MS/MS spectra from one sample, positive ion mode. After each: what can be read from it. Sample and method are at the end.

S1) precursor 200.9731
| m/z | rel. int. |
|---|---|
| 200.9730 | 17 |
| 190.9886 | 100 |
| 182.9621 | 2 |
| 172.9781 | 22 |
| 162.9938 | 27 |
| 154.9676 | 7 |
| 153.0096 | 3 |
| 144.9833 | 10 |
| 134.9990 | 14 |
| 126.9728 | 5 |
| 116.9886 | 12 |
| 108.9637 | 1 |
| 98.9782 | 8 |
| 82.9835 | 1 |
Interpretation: Probably not a sample metabolite as such: calcium adduct ion, CaC8H3NO3+. Observed at 32 s.

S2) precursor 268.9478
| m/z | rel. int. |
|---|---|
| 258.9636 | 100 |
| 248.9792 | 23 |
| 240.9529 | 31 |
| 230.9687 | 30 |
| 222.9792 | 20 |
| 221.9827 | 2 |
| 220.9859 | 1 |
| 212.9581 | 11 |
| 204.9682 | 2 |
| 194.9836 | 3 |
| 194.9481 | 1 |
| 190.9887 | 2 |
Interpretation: Reads as inorganic or metal-containing ion. Observed at 33 s.

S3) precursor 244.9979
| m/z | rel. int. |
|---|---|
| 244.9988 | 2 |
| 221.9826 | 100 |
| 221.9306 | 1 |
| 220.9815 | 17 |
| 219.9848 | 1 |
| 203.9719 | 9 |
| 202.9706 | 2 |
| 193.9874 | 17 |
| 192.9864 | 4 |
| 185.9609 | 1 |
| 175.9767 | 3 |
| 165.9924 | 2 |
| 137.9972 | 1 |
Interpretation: Reads as inorganic or metal-containing ion. Observed at 33 s.

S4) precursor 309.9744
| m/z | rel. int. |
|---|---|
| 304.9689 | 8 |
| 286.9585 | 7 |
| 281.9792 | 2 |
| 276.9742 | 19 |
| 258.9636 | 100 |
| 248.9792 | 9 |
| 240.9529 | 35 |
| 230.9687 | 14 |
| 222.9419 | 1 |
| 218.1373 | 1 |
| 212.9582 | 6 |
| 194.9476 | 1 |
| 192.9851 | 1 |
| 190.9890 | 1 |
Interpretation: Reads as inorganic or metal-containing ion. Observed at 33 s.

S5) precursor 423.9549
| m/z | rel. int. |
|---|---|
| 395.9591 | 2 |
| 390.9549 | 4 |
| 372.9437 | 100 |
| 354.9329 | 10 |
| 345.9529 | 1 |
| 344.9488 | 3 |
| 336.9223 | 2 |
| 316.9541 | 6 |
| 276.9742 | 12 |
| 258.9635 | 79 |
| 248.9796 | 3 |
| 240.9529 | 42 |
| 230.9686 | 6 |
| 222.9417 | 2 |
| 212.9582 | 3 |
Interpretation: Reads as inorganic or metal-containing ion. Observed at 33 s.

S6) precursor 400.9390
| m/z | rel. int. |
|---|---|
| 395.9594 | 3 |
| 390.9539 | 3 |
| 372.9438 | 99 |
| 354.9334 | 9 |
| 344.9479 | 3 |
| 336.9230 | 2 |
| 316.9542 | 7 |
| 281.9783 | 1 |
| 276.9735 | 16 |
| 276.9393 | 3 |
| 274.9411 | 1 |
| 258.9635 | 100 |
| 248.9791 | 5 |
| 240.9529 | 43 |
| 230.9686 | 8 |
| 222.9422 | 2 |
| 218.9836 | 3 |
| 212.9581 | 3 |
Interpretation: Reads as inorganic or metal-containing ion. Observed at 33 s.

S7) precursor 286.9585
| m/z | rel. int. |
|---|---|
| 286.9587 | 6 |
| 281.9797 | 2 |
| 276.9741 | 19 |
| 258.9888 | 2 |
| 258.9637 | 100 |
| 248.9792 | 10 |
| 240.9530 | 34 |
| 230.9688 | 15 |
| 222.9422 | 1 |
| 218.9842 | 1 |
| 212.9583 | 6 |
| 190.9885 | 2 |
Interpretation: Reads as inorganic or metal-containing ion. Observed at 34 s.

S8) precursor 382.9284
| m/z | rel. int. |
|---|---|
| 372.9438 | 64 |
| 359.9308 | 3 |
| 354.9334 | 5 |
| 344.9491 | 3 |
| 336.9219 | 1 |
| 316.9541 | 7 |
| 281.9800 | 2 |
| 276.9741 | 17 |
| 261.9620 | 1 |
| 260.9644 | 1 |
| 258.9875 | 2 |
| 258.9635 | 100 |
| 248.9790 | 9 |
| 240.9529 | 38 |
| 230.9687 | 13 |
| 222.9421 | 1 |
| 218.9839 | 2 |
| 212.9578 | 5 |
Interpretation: Reads as inorganic or metal-containing ion. Observed at 34 s.

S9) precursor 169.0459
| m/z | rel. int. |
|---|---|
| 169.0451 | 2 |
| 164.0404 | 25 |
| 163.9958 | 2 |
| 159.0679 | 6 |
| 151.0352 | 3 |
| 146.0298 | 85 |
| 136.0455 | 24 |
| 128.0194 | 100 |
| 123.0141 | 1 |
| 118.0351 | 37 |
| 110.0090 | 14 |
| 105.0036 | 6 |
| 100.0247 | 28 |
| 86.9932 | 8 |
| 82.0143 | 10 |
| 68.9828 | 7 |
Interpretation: Probably not a sample metabolite as such: magnesium adduct ion, MgC5H9N2O3+. Observed at 34 s.

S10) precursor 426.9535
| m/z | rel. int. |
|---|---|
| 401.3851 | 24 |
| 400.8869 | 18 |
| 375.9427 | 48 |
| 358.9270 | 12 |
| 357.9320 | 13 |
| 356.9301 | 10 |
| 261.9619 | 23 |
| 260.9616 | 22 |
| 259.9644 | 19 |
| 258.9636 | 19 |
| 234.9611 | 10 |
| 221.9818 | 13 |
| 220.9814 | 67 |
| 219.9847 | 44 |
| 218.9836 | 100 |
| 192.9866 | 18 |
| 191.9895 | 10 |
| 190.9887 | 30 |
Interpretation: Reads as inorganic or metal-containing ion. Observed at 34 s.

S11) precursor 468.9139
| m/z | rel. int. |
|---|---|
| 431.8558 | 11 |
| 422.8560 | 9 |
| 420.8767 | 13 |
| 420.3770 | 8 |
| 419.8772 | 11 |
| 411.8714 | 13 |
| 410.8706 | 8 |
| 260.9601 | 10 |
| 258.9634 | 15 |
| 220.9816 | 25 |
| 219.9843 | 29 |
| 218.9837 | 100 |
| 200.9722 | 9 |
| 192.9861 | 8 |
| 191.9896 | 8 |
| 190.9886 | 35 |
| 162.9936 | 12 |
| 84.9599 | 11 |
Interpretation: Reads as inorganic or metal-containing ion. Observed at 34 s.

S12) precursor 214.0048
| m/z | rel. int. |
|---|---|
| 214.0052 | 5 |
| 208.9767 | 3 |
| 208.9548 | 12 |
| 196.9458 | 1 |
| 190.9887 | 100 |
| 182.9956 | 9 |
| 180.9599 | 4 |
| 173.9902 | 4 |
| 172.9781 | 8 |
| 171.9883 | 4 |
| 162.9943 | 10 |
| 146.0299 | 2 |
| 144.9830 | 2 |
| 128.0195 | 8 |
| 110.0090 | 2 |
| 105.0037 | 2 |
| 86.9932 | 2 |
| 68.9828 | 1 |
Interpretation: Reads as inorganic or metal-containing ion. This scan alone may not settle the call. Observed at 34 s.

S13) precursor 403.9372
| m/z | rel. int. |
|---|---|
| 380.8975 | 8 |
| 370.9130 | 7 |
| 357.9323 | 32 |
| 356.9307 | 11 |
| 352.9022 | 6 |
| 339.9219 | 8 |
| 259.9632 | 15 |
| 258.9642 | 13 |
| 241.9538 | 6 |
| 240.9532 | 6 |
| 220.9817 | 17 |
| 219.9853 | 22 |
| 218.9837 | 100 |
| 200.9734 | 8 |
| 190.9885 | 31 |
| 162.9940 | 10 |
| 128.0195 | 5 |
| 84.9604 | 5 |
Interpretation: Reads as inorganic or metal-containing ion. Observed at 34 s.

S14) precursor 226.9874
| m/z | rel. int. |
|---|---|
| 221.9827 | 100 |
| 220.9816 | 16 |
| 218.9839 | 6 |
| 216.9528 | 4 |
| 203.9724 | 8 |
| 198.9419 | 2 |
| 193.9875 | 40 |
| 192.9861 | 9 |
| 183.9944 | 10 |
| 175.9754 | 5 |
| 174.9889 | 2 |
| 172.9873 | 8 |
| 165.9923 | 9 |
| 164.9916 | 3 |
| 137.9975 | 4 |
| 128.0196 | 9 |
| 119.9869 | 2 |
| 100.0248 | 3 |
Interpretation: Reads as inorganic or metal-containing ion. Observed at 35 s.

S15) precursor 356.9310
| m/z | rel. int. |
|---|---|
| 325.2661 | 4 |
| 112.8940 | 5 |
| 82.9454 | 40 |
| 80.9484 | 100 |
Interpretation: Reads as inorganic or metal-containing ion. This scan alone may not settle the call. Observed at 36 s.

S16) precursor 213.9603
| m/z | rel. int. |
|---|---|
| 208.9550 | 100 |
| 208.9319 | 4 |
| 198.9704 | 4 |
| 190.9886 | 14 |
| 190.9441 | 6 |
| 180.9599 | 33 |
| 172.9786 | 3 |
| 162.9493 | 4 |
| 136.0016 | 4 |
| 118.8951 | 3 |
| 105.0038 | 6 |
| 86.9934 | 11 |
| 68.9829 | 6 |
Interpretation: Reads as inorganic or metal-containing ion. Observed at 36 s.

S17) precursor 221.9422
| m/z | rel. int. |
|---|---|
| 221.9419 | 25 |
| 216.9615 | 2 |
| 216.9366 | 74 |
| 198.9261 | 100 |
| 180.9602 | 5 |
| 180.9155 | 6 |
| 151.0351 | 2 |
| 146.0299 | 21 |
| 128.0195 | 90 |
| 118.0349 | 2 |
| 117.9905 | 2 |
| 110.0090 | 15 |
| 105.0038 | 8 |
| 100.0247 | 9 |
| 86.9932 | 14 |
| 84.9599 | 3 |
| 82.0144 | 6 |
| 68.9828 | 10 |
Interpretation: Reads as metal adduct ion. Observed at 37 s.

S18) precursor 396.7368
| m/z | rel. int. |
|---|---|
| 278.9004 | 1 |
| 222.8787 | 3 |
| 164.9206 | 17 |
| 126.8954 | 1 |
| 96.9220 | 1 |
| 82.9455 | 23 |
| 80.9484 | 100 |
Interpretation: Reads as inorganic or metal-containing ion. Observed at 38 s.

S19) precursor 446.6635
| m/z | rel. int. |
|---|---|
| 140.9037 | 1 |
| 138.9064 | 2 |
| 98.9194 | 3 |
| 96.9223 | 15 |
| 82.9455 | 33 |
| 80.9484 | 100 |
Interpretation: Reads as inorganic or metal-containing ion. Observed at 38 s.

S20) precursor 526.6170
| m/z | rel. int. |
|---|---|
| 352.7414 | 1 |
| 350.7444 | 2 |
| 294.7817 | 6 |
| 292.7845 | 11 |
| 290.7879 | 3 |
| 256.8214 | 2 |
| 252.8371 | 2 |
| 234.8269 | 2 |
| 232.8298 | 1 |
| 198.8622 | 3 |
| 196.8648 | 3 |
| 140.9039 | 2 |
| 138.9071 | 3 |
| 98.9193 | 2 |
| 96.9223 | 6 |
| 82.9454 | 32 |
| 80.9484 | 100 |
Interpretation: Reads as inorganic or metal-containing ion. Observed at 39 s.

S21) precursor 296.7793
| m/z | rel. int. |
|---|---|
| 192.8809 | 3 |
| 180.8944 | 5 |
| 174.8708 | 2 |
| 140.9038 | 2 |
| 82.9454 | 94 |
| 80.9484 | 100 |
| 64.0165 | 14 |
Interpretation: Reads as inorganic or metal-containing ion. Observed at 39 s.

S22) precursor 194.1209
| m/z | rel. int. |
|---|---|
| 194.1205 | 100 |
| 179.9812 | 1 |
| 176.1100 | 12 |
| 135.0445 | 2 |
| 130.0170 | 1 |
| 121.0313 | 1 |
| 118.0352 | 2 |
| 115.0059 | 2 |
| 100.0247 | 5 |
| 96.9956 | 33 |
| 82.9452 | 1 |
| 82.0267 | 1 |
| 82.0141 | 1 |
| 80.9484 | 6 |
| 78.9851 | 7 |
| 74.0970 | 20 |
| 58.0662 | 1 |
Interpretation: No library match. No formula scored well. Losses from the precursor: H2O to 176.1100. Fragments with one fitting formula: 74.0970 C4H12N+. Observed at 40 s.

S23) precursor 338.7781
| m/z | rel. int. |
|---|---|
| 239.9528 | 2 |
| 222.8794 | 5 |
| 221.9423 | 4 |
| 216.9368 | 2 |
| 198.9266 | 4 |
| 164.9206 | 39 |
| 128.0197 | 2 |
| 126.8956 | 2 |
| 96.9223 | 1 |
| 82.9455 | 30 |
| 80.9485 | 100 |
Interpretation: Reads as inorganic or metal-containing ion. Observed at 40 s.

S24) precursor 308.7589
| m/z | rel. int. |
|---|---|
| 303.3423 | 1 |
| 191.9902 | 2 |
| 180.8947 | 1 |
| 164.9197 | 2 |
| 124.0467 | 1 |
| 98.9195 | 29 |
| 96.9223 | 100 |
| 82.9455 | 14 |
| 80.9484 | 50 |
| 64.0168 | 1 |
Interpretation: Reads as inorganic or metal-containing ion. Observed at 41 s.

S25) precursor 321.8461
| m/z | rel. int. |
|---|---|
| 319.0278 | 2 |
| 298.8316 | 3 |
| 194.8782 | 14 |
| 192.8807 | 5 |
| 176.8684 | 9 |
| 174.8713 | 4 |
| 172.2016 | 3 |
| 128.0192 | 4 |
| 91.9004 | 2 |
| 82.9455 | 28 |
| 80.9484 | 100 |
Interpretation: Reads as inorganic or metal-containing ion. Observed at 41 s.

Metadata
Source given for the study: environmental samples
Instrument: Q Exactive
Setting: CTD cast seawater
Method: LC-MS/MS positive mode, Q Exactive
Material: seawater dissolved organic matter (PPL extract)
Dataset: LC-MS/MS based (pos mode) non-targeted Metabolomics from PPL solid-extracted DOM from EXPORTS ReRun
Keywords: dom, EXPORTS, Marine Metabolomics
Accession: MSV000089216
